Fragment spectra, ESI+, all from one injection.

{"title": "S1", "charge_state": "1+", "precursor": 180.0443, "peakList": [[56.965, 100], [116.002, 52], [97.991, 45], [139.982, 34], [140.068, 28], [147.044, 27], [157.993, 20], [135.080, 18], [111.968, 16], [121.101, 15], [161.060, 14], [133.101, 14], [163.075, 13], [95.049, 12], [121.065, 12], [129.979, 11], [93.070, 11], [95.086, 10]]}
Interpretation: No confident match or formula. Eluted at 2.9 min.

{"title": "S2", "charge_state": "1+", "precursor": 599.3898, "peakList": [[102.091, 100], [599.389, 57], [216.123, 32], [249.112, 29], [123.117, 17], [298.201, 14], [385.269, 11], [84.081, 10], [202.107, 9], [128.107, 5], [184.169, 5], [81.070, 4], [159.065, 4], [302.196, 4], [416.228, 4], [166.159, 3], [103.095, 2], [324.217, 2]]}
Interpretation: Formula candidates: C31H55N2O9+ 0.51. If C31H55N2O9+: fragments: 385.269 C20H37N2O5+, 302.196 C15H28NO5+, 298.201 C16H28NO4+, 249.112 C14H17O4+, 216.123 C10H18NO4+, 202.107 C9H16NO4+, 184.169 C11H22NO+, 159.065 C7H11O4+, 128.107 C7H14NO+, 123.117 C9H15+, 102.091 C5H12NO+, 84.081 C5H10N+, 81.070 C6H9+. Eluted at 2.9 min.

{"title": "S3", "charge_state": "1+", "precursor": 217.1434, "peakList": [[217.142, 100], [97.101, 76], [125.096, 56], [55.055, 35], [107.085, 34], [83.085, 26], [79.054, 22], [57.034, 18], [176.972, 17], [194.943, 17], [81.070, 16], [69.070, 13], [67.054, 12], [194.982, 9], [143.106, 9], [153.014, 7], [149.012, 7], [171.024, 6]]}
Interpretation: A weak lead: MG 8:0;O, C11H22O5, [M+H-H2O]+. Eluted at 2.9 min.
Peak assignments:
- m/z 55.055 C4H7+
- m/z 57.034 C3H5O+
- m/z 67.054 C5H7+
- m/z 69.070 C5H9+
- m/z 79.054 C6H7+
- m/z 81.070 C6H9+
- m/z 83.085 C6H11+
- m/z 97.101 C7H13+
- m/z 107.085 C8H11+
- m/z 143.106 C8H15O2+ (loss of C3H6O2)
- m/z 217.142 C11H21O4+ (precursor)

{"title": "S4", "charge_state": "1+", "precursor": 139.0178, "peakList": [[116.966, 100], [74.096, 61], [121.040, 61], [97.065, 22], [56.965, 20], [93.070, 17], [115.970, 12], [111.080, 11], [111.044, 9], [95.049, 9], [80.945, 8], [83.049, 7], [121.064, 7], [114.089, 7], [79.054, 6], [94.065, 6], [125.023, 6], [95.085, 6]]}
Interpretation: Not annotated. Eluted at 2.8 min.

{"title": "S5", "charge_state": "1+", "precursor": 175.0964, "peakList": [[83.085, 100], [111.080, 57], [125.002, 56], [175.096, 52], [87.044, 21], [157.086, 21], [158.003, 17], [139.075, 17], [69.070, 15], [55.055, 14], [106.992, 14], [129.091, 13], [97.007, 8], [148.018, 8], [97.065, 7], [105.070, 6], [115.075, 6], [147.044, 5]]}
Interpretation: C8H15O4+; most likely C8H14O4 as [M+H]+. No structure assigned. Eluted at 2.9 min.
Peak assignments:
- m/z 55.055 C4H7+
- m/z 69.070 C5H9+
- m/z 83.085 C6H11+ (loss of C2H4O4)
- m/z 87.044 C4H7O2+ (loss of C4H8O2)
- m/z 97.065 C6H9O+ (loss of C2H6O3)
- m/z 111.080 C7H11O+ (loss of CH2O2 + H2O)
- m/z 115.075 C6H11O2+ (loss of C2H4O2)
- m/z 129.091 C7H13O2+ (loss of CH2O2)
- m/z 139.075 C8H11O2+ (loss of 2 H2O)
- m/z 157.086 C8H13O3+ (loss of H2O)
- m/z 175.096 C8H15O4+ (precursor)

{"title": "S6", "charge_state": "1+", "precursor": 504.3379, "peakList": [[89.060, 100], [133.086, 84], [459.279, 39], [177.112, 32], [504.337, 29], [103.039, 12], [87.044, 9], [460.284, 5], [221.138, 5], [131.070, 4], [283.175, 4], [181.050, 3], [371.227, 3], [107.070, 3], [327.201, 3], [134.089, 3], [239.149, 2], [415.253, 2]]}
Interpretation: Tentatively CCOCCOCCOCCOCCOCCOCCOCCOCCOCCOCCO (C22H46O11, [M+NH4]+). Likely class: Organooxygen compounds. Eluted at 3.0 min.
Peak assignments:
- m/z 87.044 C4H7O2+
- m/z 89.060 C4H9O2+
- m/z 103.039 C4H7O3+
- m/z 133.086 C6H13O3+
- m/z 177.112 C8H17O4+
- m/z 221.138 C10H21O5+
- m/z 459.279 C20H43O11+ (loss of C2H7N)
- m/z 504.337 C22H50NO11+ (precursor)
Ranked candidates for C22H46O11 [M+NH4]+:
- CCOCCOCCOCCOCCOCCOCCOCCOCCOCCOCCO, p=0.64
- OCCOCCOCCOCCOCCCCOCCOCCOCCOCCOCCO, p=0.03
- not listed, p=0.33

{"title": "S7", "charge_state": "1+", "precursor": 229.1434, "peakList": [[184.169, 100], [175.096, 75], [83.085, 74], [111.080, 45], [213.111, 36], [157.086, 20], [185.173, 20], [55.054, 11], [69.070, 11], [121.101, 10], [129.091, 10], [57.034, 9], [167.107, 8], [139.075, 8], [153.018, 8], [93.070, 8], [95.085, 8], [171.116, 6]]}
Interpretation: Composition C12H21O4+; not identified further. Possibly formed in the source. Eluted at 2.9 min.
Peak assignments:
- m/z 55.054 C4H7+
- m/z 57.034 C3H5O+
- m/z 69.070 C5H9+
- m/z 83.085 C6H11+
- m/z 93.070 C7H9+
- m/z 95.085 C7H11+
- m/z 111.080 C7H11O+
- m/z 129.091 C7H13O2+
- m/z 139.075 C8H11O2+ (loss of C4H10O2)
- m/z 157.086 C8H13O3+ (loss of C4H8O)
- m/z 167.107 C10H15O2+ (loss of C2H6O2)
- m/z 175.096 C8H15O4+ (loss of C4H6)
- m/z 213.111 C11H17O4+ (loss of CH4)

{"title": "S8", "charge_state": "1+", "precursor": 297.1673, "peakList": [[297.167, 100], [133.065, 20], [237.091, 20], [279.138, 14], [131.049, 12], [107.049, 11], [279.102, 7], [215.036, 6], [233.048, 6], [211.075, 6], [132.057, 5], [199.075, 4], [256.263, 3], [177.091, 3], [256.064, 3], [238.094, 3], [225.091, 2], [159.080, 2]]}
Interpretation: Best ion formula, uncertain: C14H26NaO5+. A better scan would help confirm this. Eluted at 2.9 min.

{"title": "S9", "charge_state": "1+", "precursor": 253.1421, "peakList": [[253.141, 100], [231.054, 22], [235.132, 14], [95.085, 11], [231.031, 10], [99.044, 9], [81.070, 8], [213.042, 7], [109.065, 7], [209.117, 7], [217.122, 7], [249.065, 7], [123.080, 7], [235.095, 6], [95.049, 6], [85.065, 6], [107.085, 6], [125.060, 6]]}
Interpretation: Mass differences fit H2O to 235.132, 2 H2O to 217.122, C6H10O4 to 107.085. Fragments with one fitting formula: 125.060 C7H9O2+, 123.080 C8H11O+, 109.065 C7H9O+, 107.085 C8H11+, 99.044 C5H7O2+, 95.085 C7H11+, 95.049 C6H7O+, 85.065 C5H9O+, 81.070 C6H9+. Eluted at 2.9 min.

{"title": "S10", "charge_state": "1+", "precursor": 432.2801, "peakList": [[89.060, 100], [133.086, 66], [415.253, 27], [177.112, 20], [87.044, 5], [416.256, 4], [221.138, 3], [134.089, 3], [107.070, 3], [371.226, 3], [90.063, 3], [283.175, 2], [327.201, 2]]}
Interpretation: [M+NH4]+ of C18H38O10, probably Nonaethylene glycol, OCCOCCOCCOCCOCCOCCOCCOCCOCCO. Eluted at 2.8 min.
Peak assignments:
- m/z 87.044 C4H7O2+
- m/z 89.060 C4H9O2+
- m/z 133.086 C6H13O3+
- m/z 177.112 C8H17O4+
- m/z 415.253 C18H39O10+ (loss of NH3)
Ranked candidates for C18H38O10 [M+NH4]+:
- Nonaethylene glycol, OCCOCCOCCOCCOCCOCCOCCOCCOCCO, p=0.88
- not listed, p=0.12

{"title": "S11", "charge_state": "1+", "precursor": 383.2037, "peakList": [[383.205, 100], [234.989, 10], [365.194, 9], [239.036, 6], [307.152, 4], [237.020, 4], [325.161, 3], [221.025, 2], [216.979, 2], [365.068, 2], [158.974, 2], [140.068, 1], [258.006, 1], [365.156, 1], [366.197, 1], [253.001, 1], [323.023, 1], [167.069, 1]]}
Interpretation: C18H32NaO7+; most likely C18H32O7 as [M+Na]+. No structure assigned. Eluted at 2.8 min.

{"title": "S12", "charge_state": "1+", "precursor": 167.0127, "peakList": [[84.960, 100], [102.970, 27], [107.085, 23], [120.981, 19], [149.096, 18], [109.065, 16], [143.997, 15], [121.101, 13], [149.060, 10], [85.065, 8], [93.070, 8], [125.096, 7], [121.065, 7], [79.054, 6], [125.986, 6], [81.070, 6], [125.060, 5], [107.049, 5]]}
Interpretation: Reads as calcium adduct ion (CaC5H7N2O2+). Eluted at 2.9 min.

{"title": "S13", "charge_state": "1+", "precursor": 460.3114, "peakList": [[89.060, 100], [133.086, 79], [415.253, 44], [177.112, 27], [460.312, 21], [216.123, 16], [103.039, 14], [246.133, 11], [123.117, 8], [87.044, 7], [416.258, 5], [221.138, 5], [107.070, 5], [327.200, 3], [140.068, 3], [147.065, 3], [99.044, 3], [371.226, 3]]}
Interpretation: Tentatively PEG-10EO, CCOCCOCCOCCOCCOCCOCCOCCOCCOCCO (C20H42O10, [M+NH4]+). Likely class: Organooxygen compounds. Eluted at 2.8 min.
Peak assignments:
- m/z 87.044 C4H7O2+
- m/z 89.060 C4H9O2+
- m/z 103.039 C4H7O3+
- m/z 107.070 C4H11O3+
- m/z 123.117 C9H15+
- m/z 133.086 C6H13O3+
- m/z 177.112 C8H17O4+
- m/z 216.123 C10H18NO4+
- m/z 221.138 C10H21O5+
- m/z 246.133 C11H20NO5+
- m/z 415.253 C18H39O10+ (loss of C2H7N)
- m/z 460.312 C20H46NO10+ (precursor)
Ranked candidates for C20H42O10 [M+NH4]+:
- PEG-10EO, CCOCCOCCOCCOCCOCCOCCOCCOCCOCCO, p=0.54
- not listed, p=0.46

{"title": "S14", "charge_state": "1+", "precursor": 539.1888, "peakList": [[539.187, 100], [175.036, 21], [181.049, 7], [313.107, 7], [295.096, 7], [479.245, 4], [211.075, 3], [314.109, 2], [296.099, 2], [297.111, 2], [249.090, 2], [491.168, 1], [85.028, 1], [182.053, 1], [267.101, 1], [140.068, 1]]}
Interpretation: Best ion formula, uncertain: C27H32NaO10+. A better scan would help confirm this. Eluted at 2.8 min.
Peak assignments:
- m/z 85.028 C4H5O2+
- m/z 175.036 C8H8NaO3+
- m/z 181.049 C9H9O4+
- m/z 211.075 C14H11O2+
- m/z 249.090 C17H13O2+
- m/z 295.096 C18H15O4+
- m/z 297.111 C18H17O4+
- m/z 313.107 C18H17O5+
- m/z 491.168 C26H28NaO8+ (loss of CH4O2)
- m/z 539.187 C27H32NaO10+ (precursor)
Ranked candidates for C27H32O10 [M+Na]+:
- COc1cc(C(O)C(CO)Oc2ccc(C(O)C(CO)c3ccc(O)c(OC)c3)cc2OC)ccc1O, p=0.15
- not listed, p=0.85

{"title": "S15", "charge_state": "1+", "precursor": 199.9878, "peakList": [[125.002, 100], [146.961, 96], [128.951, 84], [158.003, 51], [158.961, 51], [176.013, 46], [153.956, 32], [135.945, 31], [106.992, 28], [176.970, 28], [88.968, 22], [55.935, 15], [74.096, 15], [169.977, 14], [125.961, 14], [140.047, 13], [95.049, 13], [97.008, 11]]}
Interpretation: Reads as iron adduct ion (FeC5H8N2O3+). Eluted at 2.9 min.

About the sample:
Source given for the study: built environment
Instrument: Q Exactive
Run details: material: metal surface swab; surface location: water_fountain; method: C18 positive ESI Q Exactive Plus; extract: 50% ethanol; setting: research building
Data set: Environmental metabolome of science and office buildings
